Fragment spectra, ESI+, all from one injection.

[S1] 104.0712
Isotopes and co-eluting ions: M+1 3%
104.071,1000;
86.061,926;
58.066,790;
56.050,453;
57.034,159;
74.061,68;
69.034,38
Tentatively 3-aminoisobutanoic acid, CC(CN)C(=O)O (C4H9NO2, [M+H]+). Class: Carboxylic acids and derivatives. (p = 0.66). It comes off at 6.2 min. CE 35.
Candidates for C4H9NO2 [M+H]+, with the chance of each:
0.66 3-aminoisobutanoic acid, CC(CN)C(=O)O
0.34 other
Assigned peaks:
104.071 = C4H10NO2+ (precursor)
86.061 = C4H8NO+ (H2O lost)
74.061 = C3H8NO+ (CH2O lost)
69.034 = C4H5O+ (H2O + NH3 lost)
58.066 = C3H8N+ (CH2O2 lost)
57.034 = C3H5O+ (CH5NO lost)
56.050 = C3H6N+ (CH4O2 lost)

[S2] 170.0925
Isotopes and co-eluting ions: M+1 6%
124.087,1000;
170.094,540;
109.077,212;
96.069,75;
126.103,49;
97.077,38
[M+H]+ of C7H11N3O2, probably 1-Methyl-L-histidine, Cn1cnc(CC(N)C(=O)O)c1. (p = 0.79). It comes off at 6.3 min. CE 35.
Candidates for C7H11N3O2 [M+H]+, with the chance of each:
0.79 1-Methyl-L-histidine, Cn1cnc(CC(N)C(=O)O)c1
0.04 3-methylhistidine, Cn1cncc1CC(N)C(=O)O
0.17 other
Assigned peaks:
170.094 = C7H12N3O2+ (precursor)
126.103 = C6H12N3+ (CO2 lost)
124.087 = C6H10N3+ (CH2O2 lost)
109.077 = C6H9N2+ (CH3NO2 lost)

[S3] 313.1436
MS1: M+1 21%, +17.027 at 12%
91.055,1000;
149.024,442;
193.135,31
Likely Benzyl butyl phthalate, CCCCOC(=O)c1ccccc1C(=O)OCc1ccccc1 or a close isomer (C19H20O4, [M+H]+). (p = 0.86). It comes off at 6.3 min. CE 35.
Candidates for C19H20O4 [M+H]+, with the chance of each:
0.86 Benzyl butyl phthalate, CCCCOC(=O)c1ccccc1C(=O)OCc1ccccc1
0.14 other
Assigned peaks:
149.024 = C8H5O3+
91.055 = C7H7+

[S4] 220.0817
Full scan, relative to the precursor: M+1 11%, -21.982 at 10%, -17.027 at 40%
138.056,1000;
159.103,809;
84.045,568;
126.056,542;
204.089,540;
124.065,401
Best ion formula, uncertain: C8H14NO6+. (p = 0.62). It comes off at 6.4 min. CE 35.
Candidates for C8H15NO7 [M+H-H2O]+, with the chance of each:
0.16 O=C(CO)NC1C(O)OC(CO)C(O)C1O
0.84 other
Assigned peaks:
138.056 = C7H8NO2+ (CH6O4 lost)
126.056 = C6H8NO2+ (C2H6O4 lost)
84.045 = C4H6NO+

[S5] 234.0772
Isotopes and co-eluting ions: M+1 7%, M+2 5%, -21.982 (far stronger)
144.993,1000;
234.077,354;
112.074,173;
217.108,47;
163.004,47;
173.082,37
Tentatively C[N+](C)(CCO)CCCS(=O)(=O)[O-] (C7H17NO4S, [M+Na]+). (p = 0.59). It comes off at 6.6 min. CE 35.
Candidates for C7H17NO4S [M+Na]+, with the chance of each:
0.59 C[N+](C)(CCO)CCCS(=O)(=O)[O-]
0.41 other
Assigned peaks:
234.077 = C7H17NNaO4S+ (precursor)
163.004 = C3H8NaO4S+ (C4H9N lost)
144.993 = C3H6NaO3S+ (C4H11NO lost)
112.074 = C4H11NNaO+

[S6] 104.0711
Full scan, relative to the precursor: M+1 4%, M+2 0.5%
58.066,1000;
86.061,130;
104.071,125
[M+H]+ of C4H9NO2, probably 3-aminoisobutanoic acid, CC(CN)C(=O)O. (p = 0.70). It comes off at 6.6 min. CE 35.
Candidates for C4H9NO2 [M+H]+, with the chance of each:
0.70 3-aminoisobutanoic acid, CC(CN)C(=O)O
0.30 other
Assigned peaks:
104.071 = C4H10NO2+ (precursor)
86.061 = C4H8NO+ (H2O lost)
58.066 = C3H8N+ (CH2O2 lost)

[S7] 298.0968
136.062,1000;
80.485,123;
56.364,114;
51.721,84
Tentatively 5'-methylthioadenosine, CSCC1OC(n2cnc3c(N)ncnc32)C(O)C1O (C11H15N5O3S, [M+H]+). This scan alone may not settle the call. (p = 0.58) The spectrum may be mixed. It comes off at 6.7 min. CE 35.
Candidates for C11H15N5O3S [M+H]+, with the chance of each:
0.58 5'-methylthioadenosine, CSCC1OC(n2cnc3c(N)ncnc32)C(O)C1O
0.06 CSC1C(O)C(CO)OC1n1cnc2c(N)ncnc21
0.36 other
Assigned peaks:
136.062 = C5H6N5+

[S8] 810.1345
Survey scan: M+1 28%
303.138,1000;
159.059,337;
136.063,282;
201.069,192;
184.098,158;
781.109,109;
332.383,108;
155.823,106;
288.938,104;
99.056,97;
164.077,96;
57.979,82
[M+H]+ of C23H38N7O17P3S, probably Acetyl-CoA, CC(=O)SCCNC(=O)CCNC(=O)C(O)C(C)(C)COP(=O)(O)OP(=O)(O)OCC1OC(n2cnc3c(N)ncnc32)C(O)C1OP(=O)(O)O. (p = 0.80). It comes off at 6.7 min. CE 35.
Candidates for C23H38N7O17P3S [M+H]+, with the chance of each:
0.80 Acetyl-CoA, CC(=O)SCCNC(=O)CCNC(=O)C(O)C(C)(C)COP(=O)(O)OP(=O)(O)OCC1OC(n2cnc3c(N)ncnc32)C(O)C1OP(=O)(O)O
0.20 other
Assigned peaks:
781.109 = C22H36N6O17P3S+ (CH3N lost)
159.059 = C6H11N2OS+
136.063 = C5H6N5+ protonated adenine
99.056 = C4H7N2O+

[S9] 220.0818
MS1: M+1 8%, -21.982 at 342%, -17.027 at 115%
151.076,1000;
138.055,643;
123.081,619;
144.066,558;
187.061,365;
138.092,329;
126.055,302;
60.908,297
Ion formula C8H14NO6+; adduct and structure open. This scan alone may not settle the call. It comes off at 6.8 min. CE 35.

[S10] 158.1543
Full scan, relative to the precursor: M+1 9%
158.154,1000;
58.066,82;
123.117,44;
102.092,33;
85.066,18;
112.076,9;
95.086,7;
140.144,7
[M+H]+ of C9H19NO, probably 2,2,6,6-Tetramethyl-4-piperidinol, CC1(C)CC(O)CC(C)(C)N1. (p = 0.76). It comes off at 6.8 min. CE 35.
Candidates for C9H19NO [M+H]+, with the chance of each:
0.76 2,2,6,6-Tetramethyl-4-piperidinol, CC1(C)CC(O)CC(C)(C)N1
0.24 other
Assigned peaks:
158.154 = C9H20NO+ (precursor)
140.144 = C9H18N+ (H2O lost)
123.117 = C9H15+ (H2O + NH3 lost)
102.092 = C5H12NO+ (C4H8 lost)
95.086 = C7H11+ (C2H9NO lost)
85.066 = C5H9O+ (C4H11N lost)
58.066 = C3H8N+

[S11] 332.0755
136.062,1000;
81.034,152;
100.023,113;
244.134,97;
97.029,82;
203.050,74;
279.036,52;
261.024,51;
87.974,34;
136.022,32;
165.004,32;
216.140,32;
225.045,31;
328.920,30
Fragments with one fitting formula: 97.029 C5H5O2+, 81.034 C5H5O+. It comes off at 6.9 min. CE 35.

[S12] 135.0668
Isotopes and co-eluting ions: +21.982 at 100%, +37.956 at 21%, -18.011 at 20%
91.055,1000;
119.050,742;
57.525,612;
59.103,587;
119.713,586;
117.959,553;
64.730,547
Best ion formula, uncertain: C6H7N4+. Some main peaks are unassigned, so the spectrum may be mixed. It comes off at 6.9 min. CE 35.

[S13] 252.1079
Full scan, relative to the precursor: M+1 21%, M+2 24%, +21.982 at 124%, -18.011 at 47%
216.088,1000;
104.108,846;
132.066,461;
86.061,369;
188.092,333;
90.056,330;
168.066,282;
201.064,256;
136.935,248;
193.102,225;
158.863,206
Best ion formula, uncertain: C9H18NO7+. (p = 0.65). It comes off at 6.9 min. CE 35.
Candidates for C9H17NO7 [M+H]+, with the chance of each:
0.25 N-(1-deoxy-fructopyranos-1-yl)-alanine betaine, CC(NCC1(O)OCC(O)C(O)C1O)C(=O)O
0.16 N-(1-Deoxy-1-fructosyl)alanine, CC(NCC1(O)OC(CO)C(O)C1O)C(=O)O
0.59 other
Assigned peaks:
216.088 = C9H14NO5+ (2 H2O lost)
201.064 = C8H11NO5+•
188.092 = C8H14NO4+ (CH2O2 + H2O lost)
168.066 = C8H10NO3+ (CH8O4 lost)
132.066 = C5H10NO3+
104.108 = C5H14NO+
90.056 = C3H8NO2+
86.061 = C4H8NO+

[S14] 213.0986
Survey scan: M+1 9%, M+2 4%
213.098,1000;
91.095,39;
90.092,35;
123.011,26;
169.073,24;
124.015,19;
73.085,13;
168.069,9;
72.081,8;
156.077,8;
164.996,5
Ion formula C7H18NO4S+; adduct and structure open. What was isolated is the M+1 isotope of that ion. It comes off at 6.9 min. CE 35.

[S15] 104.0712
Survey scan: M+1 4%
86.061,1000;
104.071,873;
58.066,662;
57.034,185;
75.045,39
Tentatively 3-aminoisobutanoic acid, CC(CN)C(=O)O (C4H9NO2, [M+H]+). (p = 0.69). It comes off at 7.0 min. CE 35.
Candidates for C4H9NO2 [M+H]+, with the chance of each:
0.69 3-aminoisobutanoic acid, CC(CN)C(=O)O
0.31 other
Assigned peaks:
104.071 = C4H10NO2+ (precursor)
86.061 = C4H8NO+ (H2O lost)
58.066 = C3H8N+ (CH2O2 lost)
57.034 = C3H5O+ (CH5NO lost)

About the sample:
Organism: Mus musculus
MS platform: Thermo Q Exactive Orbitrap
Treatment: 13C-glucose infusion of dam for 3 hours
Material: fetal heart
Time: embryonic day 10
Health: diabetic pregnancy (hyperglycemic)
Genotype: Akita diabetic dam
This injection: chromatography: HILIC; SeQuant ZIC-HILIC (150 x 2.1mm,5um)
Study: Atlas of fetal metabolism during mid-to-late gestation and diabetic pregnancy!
